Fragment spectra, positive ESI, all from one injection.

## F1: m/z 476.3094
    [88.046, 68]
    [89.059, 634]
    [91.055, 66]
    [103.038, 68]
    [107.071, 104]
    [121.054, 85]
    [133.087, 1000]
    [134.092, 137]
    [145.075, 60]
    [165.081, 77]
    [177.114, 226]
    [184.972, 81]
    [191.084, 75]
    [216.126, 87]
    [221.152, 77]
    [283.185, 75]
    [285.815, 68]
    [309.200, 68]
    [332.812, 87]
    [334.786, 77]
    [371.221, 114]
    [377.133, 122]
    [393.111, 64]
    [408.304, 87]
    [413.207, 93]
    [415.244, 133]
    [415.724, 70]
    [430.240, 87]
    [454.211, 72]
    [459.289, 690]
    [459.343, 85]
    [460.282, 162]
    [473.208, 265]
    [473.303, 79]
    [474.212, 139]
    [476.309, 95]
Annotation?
Ion formula probably C20H46NO11+. This scan alone may not settle the call. RT 1.0 min.

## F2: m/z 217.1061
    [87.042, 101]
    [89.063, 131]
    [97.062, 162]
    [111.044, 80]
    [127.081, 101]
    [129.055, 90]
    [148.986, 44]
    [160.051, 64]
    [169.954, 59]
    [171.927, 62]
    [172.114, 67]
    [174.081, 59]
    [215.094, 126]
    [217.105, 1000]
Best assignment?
Ion formula probably C9H14N4NaO+. This scan alone may not settle the call. RT 1.0 min.

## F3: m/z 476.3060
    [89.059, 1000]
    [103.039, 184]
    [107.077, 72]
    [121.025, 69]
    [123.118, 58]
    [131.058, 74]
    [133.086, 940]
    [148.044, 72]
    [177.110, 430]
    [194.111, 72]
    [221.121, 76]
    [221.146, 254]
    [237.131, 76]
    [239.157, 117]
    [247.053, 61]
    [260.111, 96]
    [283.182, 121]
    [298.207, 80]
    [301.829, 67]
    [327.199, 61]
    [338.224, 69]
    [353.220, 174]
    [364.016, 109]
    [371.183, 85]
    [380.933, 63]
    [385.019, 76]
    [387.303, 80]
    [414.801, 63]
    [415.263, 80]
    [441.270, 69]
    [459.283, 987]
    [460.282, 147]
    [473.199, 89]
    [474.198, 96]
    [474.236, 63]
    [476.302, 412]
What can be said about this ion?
[M+NH4]+ of C20H42O11, probably decaethylene glycol, OCCOCCOCCOCCOCCOCCOCCOCCOCCOCCO. RT 1.0 min.

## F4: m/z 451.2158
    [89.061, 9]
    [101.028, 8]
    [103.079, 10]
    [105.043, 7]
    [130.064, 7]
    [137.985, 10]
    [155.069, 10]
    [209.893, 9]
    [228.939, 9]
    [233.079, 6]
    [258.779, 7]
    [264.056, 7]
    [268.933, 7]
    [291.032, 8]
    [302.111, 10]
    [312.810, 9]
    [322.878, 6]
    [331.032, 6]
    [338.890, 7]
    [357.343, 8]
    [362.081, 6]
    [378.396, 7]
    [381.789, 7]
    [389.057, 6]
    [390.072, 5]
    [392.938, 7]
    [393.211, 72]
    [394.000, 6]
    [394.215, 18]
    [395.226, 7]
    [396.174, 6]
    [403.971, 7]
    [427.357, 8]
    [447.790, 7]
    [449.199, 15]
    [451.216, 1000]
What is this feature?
Ion formula probably C25H31N4O2S+. RT 1.1 min.

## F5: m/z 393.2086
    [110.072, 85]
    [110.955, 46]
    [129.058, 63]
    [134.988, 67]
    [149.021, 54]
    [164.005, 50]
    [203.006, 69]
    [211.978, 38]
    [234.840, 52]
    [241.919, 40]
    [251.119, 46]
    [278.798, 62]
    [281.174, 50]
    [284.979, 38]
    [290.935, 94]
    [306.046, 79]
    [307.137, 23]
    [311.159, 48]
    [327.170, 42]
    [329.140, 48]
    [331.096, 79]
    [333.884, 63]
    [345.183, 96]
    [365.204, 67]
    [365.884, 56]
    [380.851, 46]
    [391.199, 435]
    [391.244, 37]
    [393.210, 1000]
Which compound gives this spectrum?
Ion formula probably C16H34NaO9+. This ion alone may not settle the call. RT 1.1 min.

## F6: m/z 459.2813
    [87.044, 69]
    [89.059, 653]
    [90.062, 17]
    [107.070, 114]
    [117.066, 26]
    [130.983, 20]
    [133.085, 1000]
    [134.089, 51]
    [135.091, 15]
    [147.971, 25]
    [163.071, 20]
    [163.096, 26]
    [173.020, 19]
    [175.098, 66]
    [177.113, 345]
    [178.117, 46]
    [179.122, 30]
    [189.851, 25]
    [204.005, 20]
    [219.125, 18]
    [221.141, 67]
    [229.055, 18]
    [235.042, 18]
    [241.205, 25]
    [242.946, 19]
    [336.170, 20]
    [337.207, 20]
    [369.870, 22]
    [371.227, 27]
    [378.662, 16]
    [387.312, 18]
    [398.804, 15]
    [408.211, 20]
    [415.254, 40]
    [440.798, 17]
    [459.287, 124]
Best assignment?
[M+H]+ of C20H42O11, probably decaethylene glycol, OCCOCCOCCOCCOCCOCCOCCOCCOCCOCCO. Likely class: Organooxygen compounds. (p = 0.87). RT 1.2 min.
Peaks: m/z 87.044 C4H7O2+; m/z 89.059 C4H9O2+ (piece *CCOCCO); m/z 107.070 C4H11O3+ (piece *OCCOCCO); m/z 133.085 C6H13O3+ (piece *CCOCCOCCO)
Structure candidates for C20H42O11 [M+H]+, most likely first: 87% decaethylene glycol, OCCOCCOCCOCCOCCOCCOCCOCCOCCOCCO; 13% something else

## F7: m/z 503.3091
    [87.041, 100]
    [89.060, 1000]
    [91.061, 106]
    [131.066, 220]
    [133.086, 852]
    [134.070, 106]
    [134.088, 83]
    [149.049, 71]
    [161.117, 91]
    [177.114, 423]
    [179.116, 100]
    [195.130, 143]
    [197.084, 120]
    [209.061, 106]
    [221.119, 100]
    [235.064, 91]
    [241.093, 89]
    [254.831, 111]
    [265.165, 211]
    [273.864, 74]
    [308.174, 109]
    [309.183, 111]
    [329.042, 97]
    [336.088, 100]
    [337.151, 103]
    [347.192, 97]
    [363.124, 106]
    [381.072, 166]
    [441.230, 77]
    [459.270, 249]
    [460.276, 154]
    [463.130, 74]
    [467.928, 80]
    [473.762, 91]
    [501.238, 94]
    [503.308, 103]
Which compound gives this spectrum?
Ion formula probably C22H47O12+. This scan alone may not settle the call. RT 1.2 min.

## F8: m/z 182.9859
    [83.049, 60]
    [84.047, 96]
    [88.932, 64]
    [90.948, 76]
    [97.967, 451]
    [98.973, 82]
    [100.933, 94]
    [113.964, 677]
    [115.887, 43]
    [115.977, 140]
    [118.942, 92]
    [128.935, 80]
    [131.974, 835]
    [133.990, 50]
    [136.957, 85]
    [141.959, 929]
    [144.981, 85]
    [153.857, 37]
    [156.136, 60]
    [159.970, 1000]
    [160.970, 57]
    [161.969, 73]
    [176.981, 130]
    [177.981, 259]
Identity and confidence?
Likely inorganic or metal-containing ion. (p = 0.80). RT 1.2 min.

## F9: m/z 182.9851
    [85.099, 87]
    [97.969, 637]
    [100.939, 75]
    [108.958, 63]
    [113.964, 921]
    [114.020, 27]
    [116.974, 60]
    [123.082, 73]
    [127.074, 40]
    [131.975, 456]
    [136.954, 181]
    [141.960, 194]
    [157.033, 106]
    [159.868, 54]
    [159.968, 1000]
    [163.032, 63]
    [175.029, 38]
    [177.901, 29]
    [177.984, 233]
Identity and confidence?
Likely inorganic or metal-containing ion. (p = 0.80). RT 1.2 min.

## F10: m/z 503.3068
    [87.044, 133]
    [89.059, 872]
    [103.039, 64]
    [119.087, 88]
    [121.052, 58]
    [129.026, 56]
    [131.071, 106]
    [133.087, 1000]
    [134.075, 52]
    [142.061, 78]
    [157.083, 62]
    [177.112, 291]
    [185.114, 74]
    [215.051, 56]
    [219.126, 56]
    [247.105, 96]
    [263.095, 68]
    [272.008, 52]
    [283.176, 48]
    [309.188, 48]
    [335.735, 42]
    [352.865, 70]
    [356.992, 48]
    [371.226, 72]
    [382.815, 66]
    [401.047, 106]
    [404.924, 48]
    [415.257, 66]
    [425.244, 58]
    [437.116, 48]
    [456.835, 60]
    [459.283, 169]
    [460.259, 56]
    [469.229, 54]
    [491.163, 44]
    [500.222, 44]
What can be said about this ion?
Ion formula C22H47O12+; adduct and structure open. RT 1.2 min.

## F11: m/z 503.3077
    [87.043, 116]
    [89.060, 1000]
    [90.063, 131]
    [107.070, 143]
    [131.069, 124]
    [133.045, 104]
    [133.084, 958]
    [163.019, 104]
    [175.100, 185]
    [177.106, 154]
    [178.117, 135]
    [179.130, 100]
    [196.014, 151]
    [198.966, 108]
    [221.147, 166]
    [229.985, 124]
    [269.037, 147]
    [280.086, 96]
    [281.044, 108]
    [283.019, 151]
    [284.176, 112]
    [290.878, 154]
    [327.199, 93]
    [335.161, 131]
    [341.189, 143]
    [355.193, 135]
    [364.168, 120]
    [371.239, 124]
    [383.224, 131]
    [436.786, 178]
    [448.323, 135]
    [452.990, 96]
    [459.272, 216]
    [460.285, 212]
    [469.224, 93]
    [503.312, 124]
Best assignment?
[M+H]+ of C22H46O12, probably undecaethylene glycol, OCCOCCOCCOCCOCCOCCOCCOCCOCCOCCOCCO. Some main peaks are unassigned, so the spectrum may be mixed. RT 1.3 min.

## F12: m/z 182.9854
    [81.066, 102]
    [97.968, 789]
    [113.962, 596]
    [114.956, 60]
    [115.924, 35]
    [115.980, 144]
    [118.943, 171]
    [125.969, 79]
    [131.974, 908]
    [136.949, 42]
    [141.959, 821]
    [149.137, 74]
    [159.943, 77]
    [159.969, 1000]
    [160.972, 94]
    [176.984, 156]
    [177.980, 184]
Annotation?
Likely inorganic or metal-containing ion. (p = 0.80). RT 1.3 min.

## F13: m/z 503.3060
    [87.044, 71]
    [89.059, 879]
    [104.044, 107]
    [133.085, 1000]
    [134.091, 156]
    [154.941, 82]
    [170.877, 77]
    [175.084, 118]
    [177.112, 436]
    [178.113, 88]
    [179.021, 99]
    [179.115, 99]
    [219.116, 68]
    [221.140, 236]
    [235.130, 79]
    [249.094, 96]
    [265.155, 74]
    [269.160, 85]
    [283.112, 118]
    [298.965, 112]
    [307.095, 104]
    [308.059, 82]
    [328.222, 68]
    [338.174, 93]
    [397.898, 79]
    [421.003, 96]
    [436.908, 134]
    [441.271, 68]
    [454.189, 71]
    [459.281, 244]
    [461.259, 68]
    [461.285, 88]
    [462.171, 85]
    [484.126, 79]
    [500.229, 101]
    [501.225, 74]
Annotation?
[M+H]+ of C22H46O12, probably undecaethylene glycol, OCCOCCOCCOCCOCCOCCOCCOCCOCCOCCOCCO. Likely class: Organooxygen compounds. (p = 0.85). RT 1.3 min.
Peaks: m/z 87.044 C4H7O2+; m/z 89.059 C4H9O2+ (piece *CCOCCO); m/z 133.085 C6H13O3+ (piece *CCOCCOCCO); m/z 177.112 C8H17O4+ (piece *CCOCCOCCOCCO); m/z 219.116 C17H15+; m/z 269.160 C11H25O7+; m/z 441.271 C20H41O10+ (piece *CCOCCOCCOCCOCCOCCOCCOCCOCCOCCO); m/z 459.281 C20H43O11+ loss of C2H4O; m/z 461.259 C19H41O12+ loss of C3H6
Structure candidates for C22H46O12 [M+H]+, most likely first: 85% undecaethylene glycol, OCCOCCOCCOCCOCCOCCOCCOCCOCCOCCOCCO; 15% something else

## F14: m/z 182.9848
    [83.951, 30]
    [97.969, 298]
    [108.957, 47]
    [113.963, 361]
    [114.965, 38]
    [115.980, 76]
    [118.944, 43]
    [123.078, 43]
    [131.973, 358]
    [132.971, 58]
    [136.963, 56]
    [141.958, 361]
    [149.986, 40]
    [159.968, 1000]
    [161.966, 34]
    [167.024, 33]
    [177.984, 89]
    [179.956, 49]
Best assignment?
Likely inorganic or metal-containing ion. (p = 0.80). RT 1.3 min.

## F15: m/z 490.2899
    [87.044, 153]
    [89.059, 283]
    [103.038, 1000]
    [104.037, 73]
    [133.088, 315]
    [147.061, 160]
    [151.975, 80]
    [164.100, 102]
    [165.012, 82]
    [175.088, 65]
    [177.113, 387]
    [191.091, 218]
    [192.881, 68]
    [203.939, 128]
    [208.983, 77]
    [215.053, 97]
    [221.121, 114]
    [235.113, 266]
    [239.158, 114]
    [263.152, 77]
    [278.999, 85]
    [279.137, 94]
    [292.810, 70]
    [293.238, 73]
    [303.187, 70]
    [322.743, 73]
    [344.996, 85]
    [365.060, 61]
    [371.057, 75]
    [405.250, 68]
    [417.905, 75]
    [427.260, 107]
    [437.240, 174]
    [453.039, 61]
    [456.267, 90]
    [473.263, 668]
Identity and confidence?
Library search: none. Formula: undetermined. Precursor loses NH3 to 473.263. By mass alone: 103.038 C4H7O3+, 89.059 C4H9O2+, 87.044 C4H7O2+. RT 1.3 min.

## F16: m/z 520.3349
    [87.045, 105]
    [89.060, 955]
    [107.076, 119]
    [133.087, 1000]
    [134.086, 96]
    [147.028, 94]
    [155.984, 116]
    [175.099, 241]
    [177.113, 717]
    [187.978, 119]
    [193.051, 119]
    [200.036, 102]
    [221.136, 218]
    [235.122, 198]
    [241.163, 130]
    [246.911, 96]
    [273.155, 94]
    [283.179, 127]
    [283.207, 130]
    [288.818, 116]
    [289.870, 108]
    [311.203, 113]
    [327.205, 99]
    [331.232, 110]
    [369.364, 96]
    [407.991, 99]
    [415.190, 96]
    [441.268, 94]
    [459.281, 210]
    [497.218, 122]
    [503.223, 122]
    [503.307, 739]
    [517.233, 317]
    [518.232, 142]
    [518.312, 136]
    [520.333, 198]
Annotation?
Ion formula probably C22H50NO12+. RT 1.4 min.

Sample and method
Source: Homo sapiens
Instrument: maXis
Method: maXis QTOF LC-MS
Dataset: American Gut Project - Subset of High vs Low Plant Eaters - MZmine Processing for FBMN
